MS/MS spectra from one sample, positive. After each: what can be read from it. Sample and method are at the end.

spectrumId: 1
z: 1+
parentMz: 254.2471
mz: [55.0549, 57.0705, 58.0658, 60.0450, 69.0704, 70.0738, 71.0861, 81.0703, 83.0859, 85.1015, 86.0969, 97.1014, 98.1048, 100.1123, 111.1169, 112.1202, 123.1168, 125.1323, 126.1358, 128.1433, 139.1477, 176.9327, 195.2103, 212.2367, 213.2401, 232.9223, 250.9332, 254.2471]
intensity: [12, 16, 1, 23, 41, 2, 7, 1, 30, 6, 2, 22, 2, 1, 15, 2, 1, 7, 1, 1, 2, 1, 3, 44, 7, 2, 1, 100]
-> C16H32NO+; most likely C16H31NO as [M+H]+. No structure assigned. Retention 8.4 min.
Annotated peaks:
  m/z 55.0549 C4H7+
  m/z 57.0705 C4H9+
  m/z 60.0450 C2H6NO+
  m/z 69.0704 C5H9+
  m/z 71.0861 C5H11+
  m/z 83.0859 C6H11+
  m/z 85.1015 C6H13+
  m/z 97.1014 C7H13+
  m/z 111.1169 C8H15+
  m/z 125.1323 C9H17+
  m/z 139.1477 C10H19+
  m/z 195.2103 C14H27+ (C2H5NO lost)
  m/z 212.2367 C14H30N+ (C2H2O lost)
  m/z 254.2471 C16H32NO+ precursor

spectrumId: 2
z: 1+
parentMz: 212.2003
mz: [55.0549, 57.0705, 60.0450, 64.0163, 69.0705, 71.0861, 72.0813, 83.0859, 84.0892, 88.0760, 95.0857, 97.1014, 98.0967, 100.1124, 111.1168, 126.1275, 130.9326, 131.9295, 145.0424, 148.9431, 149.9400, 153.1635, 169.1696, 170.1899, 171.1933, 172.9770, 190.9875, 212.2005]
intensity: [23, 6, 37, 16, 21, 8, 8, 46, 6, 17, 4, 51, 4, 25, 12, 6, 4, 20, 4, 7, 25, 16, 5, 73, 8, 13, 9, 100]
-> C13H26NO+; most likely C13H25NO as [M+H]+. No structure assigned. Retention 8.3 min.
Annotated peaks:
  m/z 55.0549 C4H7+
  m/z 57.0705 C4H9+
  m/z 60.0450 C2H6NO+
  m/z 69.0705 C5H9+
  m/z 71.0861 C5H11+
  m/z 72.0813 C4H10N+
  m/z 83.0859 C6H11+
  m/z 88.0760 C4H10NO+
  m/z 95.0857 C7H11+
  m/z 97.1014 C7H13+
  m/z 98.0967 C6H12N+
  m/z 100.1124 C6H14N+
  m/z 111.1168 C8H15+
  m/z 126.1275 C8H16N+ (C5H10O lost)
  m/z 153.1635 C11H21+ (C2H5NO lost)
  m/z 170.1899 C11H24N+ (C2H2O lost)
  m/z 212.2005 C13H26NO+ precursor

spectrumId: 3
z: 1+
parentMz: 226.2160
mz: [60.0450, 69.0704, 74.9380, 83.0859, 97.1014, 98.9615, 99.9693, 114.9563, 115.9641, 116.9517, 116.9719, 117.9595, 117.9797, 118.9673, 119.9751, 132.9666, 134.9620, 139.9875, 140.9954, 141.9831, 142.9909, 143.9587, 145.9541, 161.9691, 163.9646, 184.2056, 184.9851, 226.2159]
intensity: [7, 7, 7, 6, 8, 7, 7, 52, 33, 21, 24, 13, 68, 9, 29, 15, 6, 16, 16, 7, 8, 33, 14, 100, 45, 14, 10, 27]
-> Reads as inorganic or metal-containing ion. A better scan would help confirm this. Retention 8.3 min.

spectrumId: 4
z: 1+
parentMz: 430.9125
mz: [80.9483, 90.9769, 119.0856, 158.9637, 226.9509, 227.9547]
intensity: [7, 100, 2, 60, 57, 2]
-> Probably not a sample metabolite as such: salt cluster ion, C6H6O12Na7+. Retention 8.3 min.

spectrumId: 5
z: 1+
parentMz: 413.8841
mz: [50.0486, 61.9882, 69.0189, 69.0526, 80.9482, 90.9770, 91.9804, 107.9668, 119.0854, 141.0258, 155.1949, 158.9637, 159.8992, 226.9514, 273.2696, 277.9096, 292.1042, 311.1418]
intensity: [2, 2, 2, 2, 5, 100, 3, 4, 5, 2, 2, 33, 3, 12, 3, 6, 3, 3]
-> Reads as inorganic or metal-containing ion. Retention 8.3 min.

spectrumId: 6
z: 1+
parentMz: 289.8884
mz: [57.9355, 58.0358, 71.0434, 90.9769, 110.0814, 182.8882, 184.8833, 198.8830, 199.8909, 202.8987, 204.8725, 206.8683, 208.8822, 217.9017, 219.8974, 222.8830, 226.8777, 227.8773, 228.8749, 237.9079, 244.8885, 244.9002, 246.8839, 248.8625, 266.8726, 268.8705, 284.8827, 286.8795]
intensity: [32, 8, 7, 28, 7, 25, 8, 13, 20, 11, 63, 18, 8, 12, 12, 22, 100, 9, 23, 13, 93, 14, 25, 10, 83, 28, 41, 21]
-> Reads as inorganic or metal-containing ion. Retention 8.4 min.

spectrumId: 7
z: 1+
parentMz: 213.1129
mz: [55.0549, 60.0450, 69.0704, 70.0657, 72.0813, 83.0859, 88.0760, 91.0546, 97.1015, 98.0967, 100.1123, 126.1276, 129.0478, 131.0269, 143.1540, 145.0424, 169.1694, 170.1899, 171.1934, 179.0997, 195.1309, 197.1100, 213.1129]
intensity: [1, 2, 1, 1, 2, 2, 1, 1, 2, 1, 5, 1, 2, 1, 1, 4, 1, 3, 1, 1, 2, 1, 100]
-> Best ion formula, uncertain: C12H13N4+. Another ion of the same compound would help confirm this. Retention 8.3 min.

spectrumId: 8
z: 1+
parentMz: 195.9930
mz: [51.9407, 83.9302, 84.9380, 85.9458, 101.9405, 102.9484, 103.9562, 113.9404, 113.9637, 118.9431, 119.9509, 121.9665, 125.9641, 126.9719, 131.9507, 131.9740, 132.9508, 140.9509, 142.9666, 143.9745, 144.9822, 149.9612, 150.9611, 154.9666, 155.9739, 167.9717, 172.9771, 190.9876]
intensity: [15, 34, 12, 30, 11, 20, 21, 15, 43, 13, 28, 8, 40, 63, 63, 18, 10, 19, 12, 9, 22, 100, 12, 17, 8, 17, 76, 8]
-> Reads as inorganic or metal-containing ion. Retention 8.3 min.

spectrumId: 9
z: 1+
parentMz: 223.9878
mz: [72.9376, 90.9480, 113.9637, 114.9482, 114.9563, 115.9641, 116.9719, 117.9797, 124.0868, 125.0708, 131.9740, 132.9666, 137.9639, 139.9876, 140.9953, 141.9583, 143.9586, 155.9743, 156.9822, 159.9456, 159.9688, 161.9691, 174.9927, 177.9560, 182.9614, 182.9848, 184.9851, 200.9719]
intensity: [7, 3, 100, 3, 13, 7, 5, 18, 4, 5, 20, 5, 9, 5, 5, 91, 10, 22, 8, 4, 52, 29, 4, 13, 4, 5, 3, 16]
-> Reads as inorganic or metal-containing ion. Retention 8.4 min.

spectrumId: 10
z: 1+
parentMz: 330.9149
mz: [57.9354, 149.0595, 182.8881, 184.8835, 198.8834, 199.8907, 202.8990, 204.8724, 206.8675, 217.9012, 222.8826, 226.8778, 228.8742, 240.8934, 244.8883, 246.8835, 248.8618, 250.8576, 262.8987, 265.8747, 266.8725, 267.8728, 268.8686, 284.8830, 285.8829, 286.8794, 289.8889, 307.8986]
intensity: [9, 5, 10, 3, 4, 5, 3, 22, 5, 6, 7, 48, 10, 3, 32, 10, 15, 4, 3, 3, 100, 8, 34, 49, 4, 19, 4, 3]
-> Reads as inorganic or metal-containing ion. Retention 8.4 min.

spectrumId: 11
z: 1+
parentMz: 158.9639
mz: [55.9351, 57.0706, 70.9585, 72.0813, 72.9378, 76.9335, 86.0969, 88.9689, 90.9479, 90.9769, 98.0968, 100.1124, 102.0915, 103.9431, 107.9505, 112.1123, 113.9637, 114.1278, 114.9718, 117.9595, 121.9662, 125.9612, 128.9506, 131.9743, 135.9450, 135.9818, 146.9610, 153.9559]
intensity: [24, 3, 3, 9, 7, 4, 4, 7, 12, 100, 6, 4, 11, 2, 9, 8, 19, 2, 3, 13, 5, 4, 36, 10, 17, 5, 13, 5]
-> Reads as inorganic or metal-containing ion. Retention 8.3 min.

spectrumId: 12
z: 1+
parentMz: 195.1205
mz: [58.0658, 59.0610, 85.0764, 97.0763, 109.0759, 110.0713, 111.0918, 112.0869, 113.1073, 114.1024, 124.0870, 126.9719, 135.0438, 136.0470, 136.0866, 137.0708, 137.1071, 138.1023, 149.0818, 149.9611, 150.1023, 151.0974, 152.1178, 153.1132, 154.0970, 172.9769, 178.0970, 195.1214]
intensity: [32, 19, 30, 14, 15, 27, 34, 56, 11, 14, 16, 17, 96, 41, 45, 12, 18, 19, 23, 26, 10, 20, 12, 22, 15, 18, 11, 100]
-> The ion is C11H16NO2+. The selected precursor is its M+1 isotope peak. Retention 8.3 min.

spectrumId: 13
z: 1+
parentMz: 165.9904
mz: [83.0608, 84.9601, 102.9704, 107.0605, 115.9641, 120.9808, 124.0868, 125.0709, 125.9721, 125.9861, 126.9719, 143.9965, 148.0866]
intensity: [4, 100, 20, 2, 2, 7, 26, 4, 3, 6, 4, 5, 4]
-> Reads as inorganic or metal-containing ion. Retention 8.4 min.

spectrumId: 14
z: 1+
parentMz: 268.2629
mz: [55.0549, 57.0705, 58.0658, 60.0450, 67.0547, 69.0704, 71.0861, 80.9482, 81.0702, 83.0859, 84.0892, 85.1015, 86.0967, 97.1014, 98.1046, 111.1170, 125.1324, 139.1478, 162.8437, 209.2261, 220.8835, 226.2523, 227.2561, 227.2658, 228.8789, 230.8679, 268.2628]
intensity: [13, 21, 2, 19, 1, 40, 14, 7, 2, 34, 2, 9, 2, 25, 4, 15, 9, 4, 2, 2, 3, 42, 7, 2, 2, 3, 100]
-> Best ion formula, uncertain: C17H34NO+. Retention 8.3 min.
Annotated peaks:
  m/z 55.0549 C4H7+
  m/z 57.0705 C4H9+
  m/z 58.0658 C3H8N+
  m/z 60.0450 C2H6NO+
  m/z 69.0704 C5H9+
  m/z 71.0861 C5H11+
  m/z 81.0702 C6H9+
  m/z 83.0859 C6H11+
  m/z 85.1015 C6H13+
  m/z 97.1014 C7H13+
  m/z 111.1170 C8H15+
  m/z 125.1324 C9H17+
  m/z 139.1478 C10H19+
  m/z 209.2261 C15H29+ (C2H5NO lost)
  m/z 226.2523 C15H32N+ (C2H2O lost)
  m/z 268.2628 C17H34NO+ precursor

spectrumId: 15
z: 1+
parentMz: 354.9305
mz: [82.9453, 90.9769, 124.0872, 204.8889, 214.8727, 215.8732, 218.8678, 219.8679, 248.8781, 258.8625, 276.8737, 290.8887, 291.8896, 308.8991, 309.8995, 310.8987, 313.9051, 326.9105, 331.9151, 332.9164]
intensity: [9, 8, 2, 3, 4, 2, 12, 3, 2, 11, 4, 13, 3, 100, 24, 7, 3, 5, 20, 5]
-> Reads as inorganic or metal-containing ion. Retention 8.3 min.

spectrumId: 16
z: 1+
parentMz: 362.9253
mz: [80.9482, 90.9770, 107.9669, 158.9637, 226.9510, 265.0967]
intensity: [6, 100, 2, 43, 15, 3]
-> Probably not a sample metabolite as such: salt cluster ion, C5H5O10Na6+. Retention 8.3 min.

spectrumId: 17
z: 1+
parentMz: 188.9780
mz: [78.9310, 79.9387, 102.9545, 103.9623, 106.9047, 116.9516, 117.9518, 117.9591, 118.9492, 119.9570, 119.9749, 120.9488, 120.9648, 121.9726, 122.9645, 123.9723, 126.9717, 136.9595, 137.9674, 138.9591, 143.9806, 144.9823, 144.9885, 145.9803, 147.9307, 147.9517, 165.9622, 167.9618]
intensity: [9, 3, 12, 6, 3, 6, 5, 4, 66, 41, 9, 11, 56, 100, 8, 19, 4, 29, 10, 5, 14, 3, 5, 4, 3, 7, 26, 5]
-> Reads as inorganic or metal-containing ion. Retention 8.3 min.

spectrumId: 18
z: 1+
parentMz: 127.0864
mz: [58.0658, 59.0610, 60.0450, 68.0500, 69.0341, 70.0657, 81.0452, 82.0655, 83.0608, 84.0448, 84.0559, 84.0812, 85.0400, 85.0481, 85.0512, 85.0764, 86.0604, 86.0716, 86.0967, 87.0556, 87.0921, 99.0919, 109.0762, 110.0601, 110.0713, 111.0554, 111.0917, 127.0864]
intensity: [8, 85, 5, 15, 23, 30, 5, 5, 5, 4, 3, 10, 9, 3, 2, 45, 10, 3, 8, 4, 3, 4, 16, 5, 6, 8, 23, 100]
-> C6H11N2O+; most likely C6H10N2O as [M+H]+. No structure assigned. Retention 8.3 min.
Annotated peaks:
  m/z 58.0658 C3H8N+ (C3H3NO lost)
  m/z 59.0610 C2H7N2+ (C4H4O lost)
  m/z 60.0450 C2H6NO+ (C4H5N lost)
  m/z 68.0500 C4H6N+ (C2H5NO lost)
  m/z 69.0341 C4H5O+ (C2H6N2 lost)
  m/z 70.0657 C4H8N+ (C2H3NO lost)
  m/z 81.0452 C4H5N2+ (C2H6O lost)
  m/z 82.0655 C5H8N+ (CH3NO lost)
  m/z 83.0608 C4H7N2+ (C2H4O lost)
  m/z 84.0448 C4H6NO+ (C2H5N lost)
  m/z 84.0812 C5H10N+ (HNCO lost)
  m/z 85.0400 C3H5N2O+ (C3H6 lost)
  m/z 85.0764 C4H9N2+ (C2H2O lost)
  m/z 86.0604 C4H8NO+ (C2H3N lost)
  m/z 87.0556 C3H7N2O+ (C3H4 lost)
  m/z 99.0919 C5H11N2+ (CO lost)
  m/z 109.0762 C6H9N2+ (H2O lost)
  m/z 110.0601 C6H8NO+ (NH3 lost)
  m/z 111.0554 C5H7N2O+ (CH4 lost)
  m/z 127.0864 C6H11N2O+ precursor

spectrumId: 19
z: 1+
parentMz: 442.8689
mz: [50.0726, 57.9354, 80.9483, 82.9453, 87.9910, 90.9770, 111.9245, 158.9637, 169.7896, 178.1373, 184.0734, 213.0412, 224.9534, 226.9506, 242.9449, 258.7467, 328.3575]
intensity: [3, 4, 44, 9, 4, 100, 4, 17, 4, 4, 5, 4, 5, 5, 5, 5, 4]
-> Reads as inorganic or metal-containing ion. Retention 8.3 min.

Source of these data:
Source: Homo sapiens
MS platform: Q Exactive
Study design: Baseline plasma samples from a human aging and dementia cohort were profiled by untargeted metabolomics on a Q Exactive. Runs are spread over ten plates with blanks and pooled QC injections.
Run details: material: blood plasma
Title: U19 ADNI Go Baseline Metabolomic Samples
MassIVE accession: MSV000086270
